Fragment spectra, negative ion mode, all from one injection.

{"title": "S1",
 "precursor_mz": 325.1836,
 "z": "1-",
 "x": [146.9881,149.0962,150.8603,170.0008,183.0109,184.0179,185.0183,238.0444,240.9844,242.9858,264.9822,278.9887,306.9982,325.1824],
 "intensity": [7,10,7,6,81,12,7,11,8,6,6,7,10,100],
 "assignment": ["","C10H13O- (C8H16O2S lost)","","","C8H7O3S- (C10H22 lost)","C8H8O3S-•","","","","","","","","precursor"]}
-> Best ion formula, uncertain: C18H29O3S-. A better scan would help confirm this. Retention time: 15.8 min. Collision energy 24.
Candidates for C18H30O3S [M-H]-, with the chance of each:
Dodecylbenzenesulfonic acid, CCCCCCCCCCCCc1ccc(S(=O)(=O)O)cc1, p=17%
4-dodecan-3-ylbenzenesulfonic acid, CCCCCCCCCC(CC)c1ccc(S(=O)(=O)O)cc1, p=3%
something else, p=80%

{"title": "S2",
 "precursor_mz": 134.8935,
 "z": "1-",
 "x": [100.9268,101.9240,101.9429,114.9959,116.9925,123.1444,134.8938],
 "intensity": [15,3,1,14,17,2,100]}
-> Likely inorganic or metal-containing ion. A better scan would help confirm this. Retention time: 15.9 min. Collision energy 8.

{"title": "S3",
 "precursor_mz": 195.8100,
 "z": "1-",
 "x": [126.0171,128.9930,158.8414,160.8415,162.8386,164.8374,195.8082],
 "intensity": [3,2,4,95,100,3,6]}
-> Likely inorganic or metal-containing ion. Retention time: 16.0 min. Collision energy 13.2.

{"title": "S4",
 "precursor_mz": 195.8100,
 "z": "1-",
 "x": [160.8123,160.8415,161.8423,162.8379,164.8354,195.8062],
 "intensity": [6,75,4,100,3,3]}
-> Likely inorganic or metal-containing ion. Retention time: 16.1 min. Collision energy 13.2.

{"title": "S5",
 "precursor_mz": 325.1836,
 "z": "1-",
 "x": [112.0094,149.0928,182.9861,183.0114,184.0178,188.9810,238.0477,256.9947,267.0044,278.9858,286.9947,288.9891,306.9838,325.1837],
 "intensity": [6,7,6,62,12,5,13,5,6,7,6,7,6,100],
 "assignment": ["","","","C8H7O3S- (C10H22 lost)","C8H8O3S-•","","","","","","","","","precursor"]}
-> Best ion formula, uncertain: C18H29O3S-. A better scan would help confirm this. Retention time: 16.2 min. Collision energy 24.
Candidates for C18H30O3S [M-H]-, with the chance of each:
2-dodecylbenzenesulfonic acid, CCCCCCCCCCCCc1ccccc1S(=O)(=O)O, p=17%
4-dodecan-3-ylbenzenesulfonic acid, CCCCCCCCCC(CC)c1ccc(S(=O)(=O)O)cc1, p=5%
Dodecylbenzenesulfonic acid, CCCCCCCCCCCCc1ccc(S(=O)(=O)O)cc1, p=4%
something else, p=74%

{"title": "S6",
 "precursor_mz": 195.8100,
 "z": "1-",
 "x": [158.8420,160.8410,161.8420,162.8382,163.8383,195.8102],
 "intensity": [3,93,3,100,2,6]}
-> Likely inorganic or metal-containing ion. Retention time: 16.5 min. Collision energy 13.2.

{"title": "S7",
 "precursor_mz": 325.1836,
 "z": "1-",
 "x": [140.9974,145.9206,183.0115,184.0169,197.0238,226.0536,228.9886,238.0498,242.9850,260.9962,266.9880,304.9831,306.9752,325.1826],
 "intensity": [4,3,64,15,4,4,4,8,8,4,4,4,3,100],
 "assignment": ["","","C8H7O3S- (C10H22 lost)","","","","","","","","","","","precursor"]}
-> Best ion formula, uncertain: C18H29O3S-. Likely class: Benzene and substituted derivatives. Retention time: 16.5 min. Collision energy 24.
Candidates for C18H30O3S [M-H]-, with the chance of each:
Dodecylbenzenesulfonic acid, CCCCCCCCCCCCc1ccc(S(=O)(=O)O)cc1, p=26%
something else, p=74%

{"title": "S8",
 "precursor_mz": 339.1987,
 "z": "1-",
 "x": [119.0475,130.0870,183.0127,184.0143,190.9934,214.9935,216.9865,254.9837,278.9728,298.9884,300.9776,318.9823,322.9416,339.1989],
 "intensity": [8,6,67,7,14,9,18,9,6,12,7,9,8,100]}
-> Best ion formula, uncertain: C19H31O3S-. A better scan would help confirm this. Retention time: 16.7 min. Collision energy 25.

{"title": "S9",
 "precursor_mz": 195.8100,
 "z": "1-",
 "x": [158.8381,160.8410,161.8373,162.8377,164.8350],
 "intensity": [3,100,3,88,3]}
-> Likely inorganic or metal-containing ion. Retention time: 16.9 min. Collision energy 13.2.

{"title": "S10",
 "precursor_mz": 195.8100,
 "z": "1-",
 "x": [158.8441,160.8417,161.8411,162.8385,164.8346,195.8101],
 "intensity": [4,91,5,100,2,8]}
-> Likely inorganic or metal-containing ion. Retention time: 17.0 min. Collision energy 13.2.

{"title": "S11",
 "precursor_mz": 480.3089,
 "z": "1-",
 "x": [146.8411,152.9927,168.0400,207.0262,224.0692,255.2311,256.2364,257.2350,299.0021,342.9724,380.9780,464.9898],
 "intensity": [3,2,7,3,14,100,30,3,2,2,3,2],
 "assignment": ["","","","","","C16H31O2-","","","","","",""]}
-> C23H47NO7P-; most likely C23H48NO7P as [M-H]-. No structure assigned. A better scan would help confirm this. Retention time: 17.0 min. Collision energy 36.
Candidates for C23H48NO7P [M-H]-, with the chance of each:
CCCCCCCCCCCCCCCC(=O)OCC(O)COP(=O)(O)OCCN(C)C, p=18%
CCCCCCCCCCCCCCCC(=O)OC(COCC)COP(=O)(O)OCCN, p=4%
something else, p=78%

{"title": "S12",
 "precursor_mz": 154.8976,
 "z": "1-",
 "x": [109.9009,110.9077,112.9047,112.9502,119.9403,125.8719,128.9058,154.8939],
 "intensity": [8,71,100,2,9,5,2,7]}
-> Likely inorganic or metal-containing ion. Retention time: 17.1 min. Collision energy 10.

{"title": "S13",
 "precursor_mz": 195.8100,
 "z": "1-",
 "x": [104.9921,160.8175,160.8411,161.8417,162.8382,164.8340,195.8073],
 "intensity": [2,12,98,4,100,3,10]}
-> Likely inorganic or metal-containing ion. Retention time: 17.2 min. Collision energy 13.2.

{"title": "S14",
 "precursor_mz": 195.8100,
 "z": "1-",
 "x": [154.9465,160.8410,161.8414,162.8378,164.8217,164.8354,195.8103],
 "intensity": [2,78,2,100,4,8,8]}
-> Likely inorganic or metal-containing ion. Retention time: 17.4 min. Collision energy 13.2.

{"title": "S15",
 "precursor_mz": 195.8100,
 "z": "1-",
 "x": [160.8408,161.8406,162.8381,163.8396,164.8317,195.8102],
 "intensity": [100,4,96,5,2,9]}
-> Likely inorganic or metal-containing ion. Retention time: 17.8 min. Collision energy 13.2.

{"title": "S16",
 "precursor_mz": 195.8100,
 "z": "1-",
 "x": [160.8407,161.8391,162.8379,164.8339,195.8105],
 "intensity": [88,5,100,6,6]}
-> Likely inorganic or metal-containing ion. Retention time: 18.0 min. Collision energy 13.2.

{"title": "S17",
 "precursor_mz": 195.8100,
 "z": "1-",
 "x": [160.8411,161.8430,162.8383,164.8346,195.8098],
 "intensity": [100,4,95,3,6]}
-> Likely inorganic or metal-containing ion. Retention time: 18.2 min. Collision energy 13.2.

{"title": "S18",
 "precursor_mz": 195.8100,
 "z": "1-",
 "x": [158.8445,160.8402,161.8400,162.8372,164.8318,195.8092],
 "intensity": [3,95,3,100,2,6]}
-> Likely inorganic or metal-containing ion. Retention time: 18.5 min. Collision energy 13.2.

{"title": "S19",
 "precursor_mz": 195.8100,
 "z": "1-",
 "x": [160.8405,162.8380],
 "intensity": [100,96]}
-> Likely inorganic or metal-containing ion. Retention time: 18.7 min. Collision energy 13.2.

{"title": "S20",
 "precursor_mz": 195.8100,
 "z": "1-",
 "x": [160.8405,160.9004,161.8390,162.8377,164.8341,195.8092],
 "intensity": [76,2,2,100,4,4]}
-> Likely inorganic or metal-containing ion. Retention time: 18.9 min. Collision energy 13.2.

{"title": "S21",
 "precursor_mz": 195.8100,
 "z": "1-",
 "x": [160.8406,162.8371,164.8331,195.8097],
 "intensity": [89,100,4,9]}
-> Likely inorganic or metal-containing ion. Retention time: 19.3 min. Collision energy 13.2.

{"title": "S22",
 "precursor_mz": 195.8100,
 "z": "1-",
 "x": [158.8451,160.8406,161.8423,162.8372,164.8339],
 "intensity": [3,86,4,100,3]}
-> Likely inorganic or metal-containing ion. Retention time: 19.7 min. Collision energy 13.2.

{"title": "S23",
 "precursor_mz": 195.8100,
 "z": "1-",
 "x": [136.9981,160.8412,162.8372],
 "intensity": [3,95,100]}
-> Likely inorganic or metal-containing ion. Retention time: 19.9 min. Collision energy 13.2.

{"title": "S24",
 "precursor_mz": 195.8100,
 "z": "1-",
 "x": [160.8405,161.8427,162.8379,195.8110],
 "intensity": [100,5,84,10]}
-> Likely inorganic or metal-containing ion. Retention time: 20.2 min. Collision energy 13.2.

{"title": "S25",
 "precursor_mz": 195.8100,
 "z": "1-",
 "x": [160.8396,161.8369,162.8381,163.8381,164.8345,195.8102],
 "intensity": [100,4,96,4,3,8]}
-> Likely inorganic or metal-containing ion. Retention time: 20.4 min. Collision energy 13.2.

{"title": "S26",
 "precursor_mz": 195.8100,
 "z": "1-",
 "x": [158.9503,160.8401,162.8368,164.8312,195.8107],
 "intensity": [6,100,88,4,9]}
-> Likely inorganic or metal-containing ion. Retention time: 20.8 min. Collision energy 13.2.

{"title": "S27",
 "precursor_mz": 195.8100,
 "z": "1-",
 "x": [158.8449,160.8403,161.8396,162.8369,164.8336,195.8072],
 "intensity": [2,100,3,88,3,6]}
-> Likely inorganic or metal-containing ion. Retention time: 21.0 min. Collision energy 13.2.

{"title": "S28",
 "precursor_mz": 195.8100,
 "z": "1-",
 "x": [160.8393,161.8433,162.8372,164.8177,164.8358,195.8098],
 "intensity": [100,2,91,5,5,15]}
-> Likely inorganic or metal-containing ion. Retention time: 21.2 min. Collision energy 13.2.

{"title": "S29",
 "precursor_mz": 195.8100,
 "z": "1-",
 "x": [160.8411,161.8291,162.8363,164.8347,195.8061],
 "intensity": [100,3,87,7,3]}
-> Likely inorganic or metal-containing ion. Retention time: 21.4 min. Collision energy 13.2.

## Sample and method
Organism or sample type: Homo sapiens
Instrument: Agilent 6550 QTOF
Study design: Case-control metabolomics of follicular fluid from women undergoing IVF, comparing women with unexplained infertility to controls whose male partners had abnormal semen parameters. Samples were analysed by HILIC and reversed-phase LC-MS/MS in positive and negative modes.
Material: follicular fluid
Clinical group: unexplained infertility
Method: RPLC negative mode
This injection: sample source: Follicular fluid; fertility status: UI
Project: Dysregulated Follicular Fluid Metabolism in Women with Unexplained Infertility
